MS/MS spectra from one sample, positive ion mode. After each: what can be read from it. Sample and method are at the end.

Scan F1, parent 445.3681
> 57.0704 8 <C4H9+>
> 69.0702 24 <C5H9+>
> 81.0701 11 <C6H9+>
> 83.0857 16 <C6H11+>
> 95.0856 10 <C7H11+>
> 97.1013 10 <C7H13+>
> 150.0678 10
> 151.0757 41 <C9H11O2+>
> 165.0913 100 <C10H13O2+>
> 166.0946 11
> 177.0914 10 <C11H13O2+>
> 191.1072 20 <C12H15O2+>
> 205.1228 16 <C13H17O2+>
> 428.3289 9
Annotation: Ion formula C29H49O3+; adduct and structure open. This scan alone may not settle the call. Observed at 5.7 min.
Chance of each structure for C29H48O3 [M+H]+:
8% Cc1c(C)c2c(c(C)c1O)CC(=O)C(C)(CCCC(C)CCCC(C)CCCC(C)C)O2
6% Cc1c(C)c2c(c(C)c1O)CCC(C)(CCCC(C)CCCC(C)CCCC1(C)CO1)O2 (in silico)
3% Cc1c(C)c2c(c(C)c1O)CCC(C)(CCCC(C)CCCC(C)CCC1OC1(C)C)O2 (in silico)
83% not listed

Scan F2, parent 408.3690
> 57.0704 28 <C4H9+>
> 71.0859 28 <C5H11+>
> 81.0701 12 <C6H9+>
> 83.0857 10 <C6H11+>
> 85.1014 18 <C6H13+>
> 89.0598 100
> 95.0856 13 <C7H11+>
> 107.0705 8 <C4H11O3+>
> 109.1015 8 <C8H13+>
> 121.1016 8 <C9H13+>
> 133.0864 45
> 177.1125 11
> 195.1235 40 <C8H19O5+>
> 391.3414 25
Annotation: Tentatively 2-[2-[2-(2-tetradecoxyethoxy)ethoxy]ethoxy]ethanol, CCCCCCCCCCCCCCOCCOCCOCCOCCO or a related isomer (C22H46O5, [M+NH4]+). Observed at 5.7 min.
Chance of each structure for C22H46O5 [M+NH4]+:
66% 2-[2-[2-(2-tetradecoxyethoxy)ethoxy]ethoxy]ethanol, CCCCCCCCCCCCCCOCCOCCOCCOCCO
34% not listed

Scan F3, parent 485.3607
> 69.0702 9 <C5H9+>
> 81.0701 11 <C6H9+>
> 83.0858 7 <C6H11+>
> 89.0598 5
> 95.0856 13 <C7H11+>
> 109.1015 10 <C8H13+>
> 121.1015 5 <C9H13+>
> 123.1172 6 <C9H15+>
> 135.1173 6 <C10H15+>
> 187.1124 6 <C13H15O+>
> 193.0867 5 <C11H13O3+>
> 328.2274 37
> 470.2905 8
> 485.3608 100 <precursor>
Annotation: Ion C29H50NaO4+, likely [M+Na]+ of C29H50O4; structure open. Observed at 5.7 min.
Chance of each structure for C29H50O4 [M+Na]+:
30% COc1c(O)c(C)c(CC=C(C)CCCC(C)CCCC(C)CCCC(C)C)c(O)c1OC
10% COc1c(O)c(C)c2c(c1OC)OC(C)(CCCC(C)CCCC(C)CCCC(C)C)CC2
4% CC(=O)C12OC(C)(CCCC(C)CCCC(C)CCCC(C)C)CCC1(O)C(=O)C(C)=C2C
4% CCCCCCCCCCCCCCCCCCCCC1=C(C)C(=O)C(OC)=C(OC)C1=O
3% CC1=C(C)C2(OO)OC(C)(CCCC(C)CCCC(C)CCCC(C)C)CCC2=C(C)C1=O
49% not listed

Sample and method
Organism: Mus musculus
Mass spectrometer: Q Exactive
Material: feces
Dataset: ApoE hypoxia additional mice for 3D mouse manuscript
Tags: bile acids, murine
